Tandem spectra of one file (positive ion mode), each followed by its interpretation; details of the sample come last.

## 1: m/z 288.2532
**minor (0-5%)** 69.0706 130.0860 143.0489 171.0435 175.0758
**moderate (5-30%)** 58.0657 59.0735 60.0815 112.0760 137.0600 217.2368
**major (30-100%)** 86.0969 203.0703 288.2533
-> Best ion formula, uncertain: C16H34NO3+. Elutes at 7.8 min.

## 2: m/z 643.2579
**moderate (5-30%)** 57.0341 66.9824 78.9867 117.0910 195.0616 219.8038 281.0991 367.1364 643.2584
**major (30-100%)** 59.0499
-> Tentatively CC(O)CC(=O)OC(C)CC(=O)OC(C)CC(=O)OC(C)CC(=O)OC(C)CC(=O)OC(C)CC(=O)OC(C)CC(=O)O (C28H44O15, [M+Na]+). Another ion of the same compound would help confirm this. Estimated probability 0.68. Elutes at 8.2 min.
Peaks: m/z 643.2584 C28H44NaO15+ precursor; m/z 367.1364 C16H24NaO8+; m/z 281.0991 C12H18NaO6+; m/z 117.0910 C6H13O2+; m/z 59.0499 C3H7O+; m/z 57.0341 C3H5O+

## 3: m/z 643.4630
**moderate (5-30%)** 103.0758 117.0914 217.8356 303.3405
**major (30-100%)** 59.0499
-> By mass alone: 117.0914 C6H13O2+, 103.0758 C5H11O2+. Elutes at 8.3 min.

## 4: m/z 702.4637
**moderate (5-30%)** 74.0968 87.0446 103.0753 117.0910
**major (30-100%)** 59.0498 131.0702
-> Ion C33H68NO14+, likely [M+NH4]+ of C33H64O14; structure open. Estimated probability 0.90. Elutes at 9.0 min.
Peaks: m/z 131.0702 C6H11O3+; m/z 117.0910 C6H13O2+; m/z 103.0753 C5H11O2+; m/z 87.0446 C4H7O2+; m/z 59.0498 C3H7O+

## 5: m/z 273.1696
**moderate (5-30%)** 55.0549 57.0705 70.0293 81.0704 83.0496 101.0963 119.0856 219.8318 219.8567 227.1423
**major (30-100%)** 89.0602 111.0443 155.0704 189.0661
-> Best ion formula, uncertain: C14H25O5+. Another ion of the same compound would help confirm this. Estimated probability 0.85. Elutes at 7.9 min.
Peaks: m/z 155.0704 C8H11O3+ loss of C6H14O2; m/z 119.0856 C9H11+ loss of C5H14O5; m/z 111.0443 C6H7O2+ loss of C8H18O3; m/z 101.0963 C6H13O+ loss of C8H12O4; m/z 89.0602 C4H9O2+ loss of C10H16O3; m/z 83.0496 C5H7O+ loss of C9H18O4; m/z 81.0704 C6H9+ loss of C8H16O5; m/z 57.0705 C4H9+; m/z 55.0549 C4H7+

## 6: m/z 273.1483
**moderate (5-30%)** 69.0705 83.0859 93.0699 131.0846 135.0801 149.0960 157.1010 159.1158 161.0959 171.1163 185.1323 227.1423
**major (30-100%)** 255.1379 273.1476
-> Ion C17H21O3+, likely [M+H]+ of C17H20O3; structure open. Estimated probability 0.79. Elutes at 8.9 min.
Peaks: m/z 273.1476 C17H21O3+ precursor; m/z 255.1379 C17H19O2+ loss of H2O; m/z 185.1323 C14H17+ loss of C3H4O3; m/z 171.1163 C13H15+ loss of C4H6O3; m/z 161.0959 C11H13O+ loss of C6H8O2; m/z 157.1010 C12H13+ loss of C5H8O3; m/z 149.0960 C10H13O+ loss of C7H8O2; m/z 135.0801 C9H11O+ loss of C8H10O2; m/z 93.0699 C7H9+ loss of C10H12O3; m/z 83.0859 C6H11+ loss of C11H10O3; m/z 69.0705 C5H9+

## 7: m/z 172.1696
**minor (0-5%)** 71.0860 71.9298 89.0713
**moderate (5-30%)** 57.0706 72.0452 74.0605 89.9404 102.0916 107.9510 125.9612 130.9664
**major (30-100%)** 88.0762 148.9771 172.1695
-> Best ion formula, uncertain: C10H22NO+. Elutes at 8.3 min.

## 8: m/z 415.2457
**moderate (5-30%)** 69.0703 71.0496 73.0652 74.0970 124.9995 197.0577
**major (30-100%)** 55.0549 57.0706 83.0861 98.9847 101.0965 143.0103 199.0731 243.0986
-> Ion C18H40O8P+, likely [M+H]+ of C18H39O8P; structure open. Estimated probability 0.97. Elutes at 8.3 min.
Possible structures for C18H39O8P [M+H]+ (probability): bis(2-butoxyethyl) 2-(3-hydroxybutoxy)ethyl phosphate, CCCCOCCOP(=O)(OCCOCCCC)OCCOCCC(C)O, p=0.24; bis(2-butoxyethyl) 2-(4-hydroxybutoxy)ethyl phosphate, CCCCOCCOP(=O)(OCCOCCCC)OCCOCCCCO, p=0.11; bis(2-butoxyethyl) 2-(2-hydroxybutoxy)ethyl phosphate, CCCCOCCOP(=O)(OCCOCCCC)OCCOCC(O)CC (in silico), p=0.04; not listed, p=0.61
Peaks: m/z 243.0986 C8H20O6P+ loss of C10H20O2; m/z 199.0731 C6H16O5P+; m/z 197.0577 C6H14O5P+; m/z 143.0103 C2H8O5P+; m/z 124.9995 C2H6O4P+; m/z 101.0965 C6H13O+; m/z 98.9847 H4O4P+; m/z 83.0861 C6H11+; m/z 73.0652 C4H9O+; m/z 71.0496 C4H7O+; m/z 69.0703 C5H9+; m/z 57.0706 C4H9+; m/z 55.0549 C4H7+

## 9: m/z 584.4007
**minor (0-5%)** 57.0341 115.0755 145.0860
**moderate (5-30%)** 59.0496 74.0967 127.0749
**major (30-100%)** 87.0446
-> Ranked ion formulas (unconfirmed): C28H58NO11+, score 0.83. If C28H58NO11+: assigned ions: 145.0860 C7H13O3+, 127.0749 C7H11O2+, 115.0755 C6H11O2+, 87.0446 C4H7O2+, 59.0496 C3H7O+, 57.0341 C3H5O+. Elutes at 8.2 min.

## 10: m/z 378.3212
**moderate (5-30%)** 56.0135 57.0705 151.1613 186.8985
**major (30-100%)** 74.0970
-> Best ion formula, uncertain: C20H44NO5+. Estimated probability 0.50. Elutes at 8.4 min.
Peaks: m/z 74.0970 C4H12N+; m/z 57.0705 C4H9+; m/z 56.0135 C2H2NO+

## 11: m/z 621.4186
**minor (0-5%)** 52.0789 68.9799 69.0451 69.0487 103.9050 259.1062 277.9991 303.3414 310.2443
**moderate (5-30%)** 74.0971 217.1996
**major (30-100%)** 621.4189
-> Best ion formula, uncertain: C30H62NaO11+. Another ion of the same compound would help confirm this. Elutes at 8.3 min.

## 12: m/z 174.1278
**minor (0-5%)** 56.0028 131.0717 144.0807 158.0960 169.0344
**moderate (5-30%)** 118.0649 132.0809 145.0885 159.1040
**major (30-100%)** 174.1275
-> [M+H]+ of C12H15N; probably 2,2,4-Trimethyl-1,2-dihydroquinoline, CC1=CC(C)(C)Nc2ccccc21 or a near isomer. Class: Quinolines and derivatives. Estimated probability 0.72. Elutes at 7.9 min.
Possible structures for C12H15N [M+H]+ (probability): 2,2,4-Trimethyl-1,2-dihydroquinoline, CC1=CC(C)(C)Nc2ccccc21, p=0.47; not listed, p=0.53
Peaks: m/z 174.1275 C12H16N+ precursor; m/z 159.1040 C11H13N+•; m/z 158.0960 C11H12N+ loss of CH4; m/z 145.0885 C10H11N+•; m/z 144.0807 C10H10N+ loss of C2H6; m/z 132.0809 C9H10N+ loss of C3H6; m/z 118.0649 C8H8N+ loss of C4H8

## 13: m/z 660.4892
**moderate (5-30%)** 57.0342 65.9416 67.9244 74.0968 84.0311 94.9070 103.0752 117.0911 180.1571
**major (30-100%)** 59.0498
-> Best ion formula, uncertain: C32H70NO12+. Estimated probability 0.66. Elutes at 8.4 min.
Possible structures for C32H66O12 [M+NH4]+ (probability): CC(O)COC(C)COC(C)COC(C)COC(C)COC(C)COC(C)COC(C)COC(C)COC(C)COCCO (in silico), p=0.10; CCOCC(O)COC(C)COC(C)COC(C)COC(C)COC(C)COC(C)COC(C)COC(C)COC(C)CO, p=0.08; CC(CO)OCC(C)OCC(C)OCC(C)OCC(C)OCC(C)OCC(C)OCC(C)OCC(C)OCC(C)OCCO (in silico), p=0.04; not listed, p=0.78
Peaks: m/z 117.0911 C6H13O2+; m/z 103.0752 C5H11O2+; m/z 59.0498 C3H7O+; m/z 57.0342 C3H5O+

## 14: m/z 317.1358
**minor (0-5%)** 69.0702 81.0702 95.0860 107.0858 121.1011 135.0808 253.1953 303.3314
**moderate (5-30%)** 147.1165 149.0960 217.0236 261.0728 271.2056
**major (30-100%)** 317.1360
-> Best ion formula, uncertain: C16H22NaO5+. The call may need more than this one scan. Estimated probability 0.74. Elutes at 8.6 min.
Peaks: m/z 317.1360 C16H22NaO5+ precursor; m/z 261.0728 C12H14NaO5+ loss of C4H8; m/z 149.0960 C10H13O+ loss of C6H9NaO4; m/z 147.1165 C11H15+ loss of C5H7NaO5; m/z 135.0808 C9H11O+ loss of C7H11NaO4; m/z 121.1011 C9H13+ loss of C7H9NaO5; m/z 107.0858 C8H11+; m/z 95.0860 C7H11+; m/z 81.0702 C6H9+; m/z 69.0702 C5H9+

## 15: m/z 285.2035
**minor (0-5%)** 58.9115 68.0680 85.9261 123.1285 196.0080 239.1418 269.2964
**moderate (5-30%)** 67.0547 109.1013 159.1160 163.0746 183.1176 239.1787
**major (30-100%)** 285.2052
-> Ion formula C14H30NaO4+; adduct and structure open. Another ion of the same compound would help confirm this. Elutes at 8.8 min.

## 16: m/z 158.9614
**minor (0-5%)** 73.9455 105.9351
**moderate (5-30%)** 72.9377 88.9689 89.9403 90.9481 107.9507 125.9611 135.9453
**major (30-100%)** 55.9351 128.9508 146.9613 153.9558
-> Likely inorganic or metal-containing ion. Estimated probability 0.80. Elutes at 7.8 min.

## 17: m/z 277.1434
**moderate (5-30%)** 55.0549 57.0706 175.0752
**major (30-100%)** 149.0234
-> Ion C16H21O4+, likely [M+H]+ of C16H20O4; structure open. Estimated probability 0.72. Elutes at 8.6 min.
Possible structures for C16H20O4 [M+H]+ (probability): Phthalic acid, isobutyl 2-methylallyl ester, C=C(C)COC(=O)c1ccccc1C(=O)OCC(C)C, p=0.08; C=C(C)COC(=O)c1ccccc1C(=O)OCCCC (in silico), p=0.04; not listed, p=0.88
Peaks: m/z 175.0752 C11H11O2+ loss of C5H10O2; m/z 149.0234 C8H5O3+ loss of C8H16O; m/z 57.0706 C4H9+; m/z 55.0549 C4H7+

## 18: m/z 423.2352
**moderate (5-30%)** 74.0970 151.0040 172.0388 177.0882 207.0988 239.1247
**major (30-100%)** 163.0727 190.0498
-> By mass alone: 74.0970 C4H12N+. Elutes at 8.1 min.

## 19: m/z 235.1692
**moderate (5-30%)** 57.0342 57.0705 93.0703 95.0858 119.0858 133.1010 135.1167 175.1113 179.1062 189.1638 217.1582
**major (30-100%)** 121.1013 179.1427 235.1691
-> Ion C15H23O2+, likely [M+H]+ of C15H22O2; structure open. Estimated probability 0.88. Elutes at 8.9 min.
Peaks: m/z 235.1691 C15H23O2+ precursor; m/z 217.1582 C15H21O+ loss of H2O; m/z 189.1638 C14H21+ loss of CH2O2; m/z 179.1427 C12H19O+ loss of C3H4O; m/z 179.1062 C11H15O2+ loss of C4H8; m/z 175.1113 C12H15O+ loss of C3H8O; m/z 135.1167 C10H15+ loss of C5H8O2; m/z 133.1010 C10H13+ loss of C5H10O2; m/z 121.1013 C9H13+ loss of C6H10O2; m/z 119.0858 C9H11+ loss of C6H12O2; m/z 95.0858 C7H11+ loss of C8H12O2; m/z 93.0703 C7H9+ loss of C8H14O2; m/z 57.0705 C4H9+ loss of C11H14O2; m/z 57.0342 C3H5O+ loss of C12H18O

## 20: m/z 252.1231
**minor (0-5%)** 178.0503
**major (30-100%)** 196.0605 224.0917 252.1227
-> Likely CCOC(=O)c1cc(C(=O)OCC)c(C)nc1C (C13H17NO4, [M+H]+). Estimated probability 0.73. Elutes at 8.1 min.
Possible structures for C13H17NO4 [M+H]+ (probability): CCOC(=O)c1cc(C(=O)OCC)c(C)nc1C, p=0.73; not listed, p=0.27
Peaks: m/z 252.1227 C13H18NO4+ precursor; m/z 224.0917 C11H14NO4+ loss of C2H4; m/z 196.0605 C9H10NO4+ loss of C4H8; m/z 178.0503 C9H8NO3+ loss of C4H10O

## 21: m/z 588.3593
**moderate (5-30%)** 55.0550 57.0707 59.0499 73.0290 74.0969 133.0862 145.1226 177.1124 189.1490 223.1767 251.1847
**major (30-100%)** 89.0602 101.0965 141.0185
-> Best ion formula, uncertain: C26H54NO13+. Estimated probability 0.51. Elutes at 8.4 min.
Peaks: m/z 251.1847 C12H27O5+; m/z 189.1490 C10H21O3+; m/z 177.1124 C8H17O4+; m/z 145.1226 C8H17O2+; m/z 141.0185 C6H5O4+; m/z 133.0862 C6H13O3+; m/z 101.0965 C6H13O+; m/z 89.0602 C4H9O2+; m/z 74.0969 C4H12N+; m/z 73.0290 C3H5O2+; m/z 59.0499 C3H7O+; m/z 57.0707 C4H9+; m/z 55.0550 C4H7+

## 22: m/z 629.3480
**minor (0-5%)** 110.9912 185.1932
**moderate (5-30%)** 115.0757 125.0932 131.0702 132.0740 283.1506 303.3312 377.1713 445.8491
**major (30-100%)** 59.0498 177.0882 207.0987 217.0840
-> By mass alone: 131.0702 C6H11O3+, 115.0757 C6H11O2+. Elutes at 8.7 min.

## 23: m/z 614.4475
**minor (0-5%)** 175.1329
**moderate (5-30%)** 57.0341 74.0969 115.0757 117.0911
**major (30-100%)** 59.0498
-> Best ion formula, uncertain: C30H64NO11+. Estimated probability 0.68. Elutes at 8.6 min.
Possible structures for C30H60O11 [M+NH4]+ (probability): CC(CO)OCC(C)OCC(C)OCC(C)OCC(C)OCC(C)OCC(C)OCC(C)OCC(C)OCC1CO1 (in silico), p=0.12; CC(O)COC(C)COC(C)COC(C)COC(C)COC(C)COC(C)COC(C)COC(C)COCC1CO1 (in silico), p=0.03; not listed, p=0.85
Peaks: m/z 175.1329 C9H19O3+; m/z 117.0911 C6H13O2+; m/z 115.0757 C6H11O2+; m/z 59.0498 C3H7O+; m/z 57.0341 C3H5O+

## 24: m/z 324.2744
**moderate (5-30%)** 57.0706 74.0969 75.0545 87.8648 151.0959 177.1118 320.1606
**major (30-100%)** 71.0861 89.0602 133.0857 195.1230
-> Tentatively CCCCCCCCOCCOCCOCCOCCO (C16H34O5, [M+NH4]+). Estimated probability 0.62. Elutes at 8.9 min.
Possible structures for C16H34O5 [M+NH4]+ (probability): CCCCCCCCOCCOCCOCCOCCO, p=0.62; not listed, p=0.38
Peaks: m/z 195.1230 C8H19O5+ loss of C8H19N; m/z 177.1118 C8H17O4+ loss of C8H21NO; m/z 151.0959 C6H15O4+ loss of C10H23NO; m/z 133.0857 C6H13O3+ loss of C10H25NO2; m/z 89.0602 C4H9O2+; m/z 71.0861 C5H11+; m/z 57.0706 C4H9+

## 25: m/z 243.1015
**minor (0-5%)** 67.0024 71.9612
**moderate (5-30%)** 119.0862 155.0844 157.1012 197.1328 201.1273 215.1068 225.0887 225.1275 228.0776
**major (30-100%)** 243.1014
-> Best ion formula, uncertain: C15H15O3+. Another ion of the same compound would help confirm this. Elutes at 7.9 min.

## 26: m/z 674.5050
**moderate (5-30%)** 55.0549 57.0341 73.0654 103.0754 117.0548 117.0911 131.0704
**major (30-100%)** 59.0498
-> Likely PPG (11), CC(O)COC(C)COC(C)COC(C)COC(C)COC(C)COC(C)COC(C)COC(C)COC(C)COC(C)CO (C33H68O12, [M+NH4]+). Estimated probability 0.71. Elutes at 8.4 min.
Possible structures for C33H68O12 [M+NH4]+ (probability): PPG (11), CC(O)COC(C)COC(C)COC(C)COC(C)COC(C)COC(C)COC(C)COC(C)COC(C)COC(C)CO, p=0.71; not listed, p=0.29
Peaks: m/z 131.0704 C6H11O3+; m/z 117.0911 C6H13O2+; m/z 117.0548 C5H9O3+; m/z 103.0754 C5H11O2+ (piece *C(C)OCC(C)O); m/z 73.0654 C4H9O+; m/z 59.0498 C3H7O+; m/z 57.0341 C3H5O+; m/z 55.0549 C4H7+

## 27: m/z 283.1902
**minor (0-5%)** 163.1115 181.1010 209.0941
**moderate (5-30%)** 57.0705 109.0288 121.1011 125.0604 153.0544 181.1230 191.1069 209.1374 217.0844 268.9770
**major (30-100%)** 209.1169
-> Best ion formula, uncertain: C16H27O4+. Another ion of the same compound would help confirm this. Estimated probability 0.88. Elutes at 8.1 min.
Peaks: m/z 209.1169 C12H17O3+ loss of C4H10O; m/z 181.1230 C11H17O2+ loss of C5H10O2; m/z 181.1010 C14H13+ loss of C2H14O4; m/z 163.1115 C11H15O+ loss of C5H12O3; m/z 153.0544 C8H9O3+ loss of C8H18O; m/z 125.0604 C7H9O2+ loss of C9H18O2; m/z 121.1011 C9H13+ loss of C7H14O4; m/z 109.0288 C6H5O2+ loss of C10H22O2; m/z 57.0705 C4H9+

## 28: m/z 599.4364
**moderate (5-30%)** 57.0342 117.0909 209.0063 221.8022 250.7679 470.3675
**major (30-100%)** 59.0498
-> [M+H]+ of C30H62O11; probably PPG (10), CC(O)COC(C)COC(C)COC(C)COC(C)COC(C)COC(C)COC(C)COC(C)COC(C)CO or a near isomer. Class: Organooxygen compounds. Estimated probability 0.82. Elutes at 8.4 min.
Possible structures for C30H62O11 [M+H]+ (probability): PPG (10), CC(O)COC(C)COC(C)COC(C)COC(C)COC(C)COC(C)COC(C)COC(C)COC(C)CO, p=0.44; CC(O)COC(C)COC(C)COC(C)COC(C)COCC(C)OCC(C)OCC(C)OCC(C)OCC(C)O, p=0.11; not listed, p=0.45
Peaks: m/z 117.0909 C6H13O2+; m/z 59.0498 C3H7O+; m/z 57.0342 C3H5O+

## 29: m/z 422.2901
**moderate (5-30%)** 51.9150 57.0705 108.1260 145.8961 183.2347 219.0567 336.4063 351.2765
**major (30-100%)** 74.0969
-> Best ion formula, uncertain: C24H40NO5+. Estimated probability 0.71. Elutes at 8.0 min.
Peaks: m/z 74.0969 C4H12N+; m/z 57.0705 C4H9+

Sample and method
Source given for the study: environmental samples
Instrument: Q Exactive HF
Preparation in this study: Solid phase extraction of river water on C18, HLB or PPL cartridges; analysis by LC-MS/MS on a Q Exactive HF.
Extract: C18 solid phase extraction
Material: river water dissolved organic matter
Data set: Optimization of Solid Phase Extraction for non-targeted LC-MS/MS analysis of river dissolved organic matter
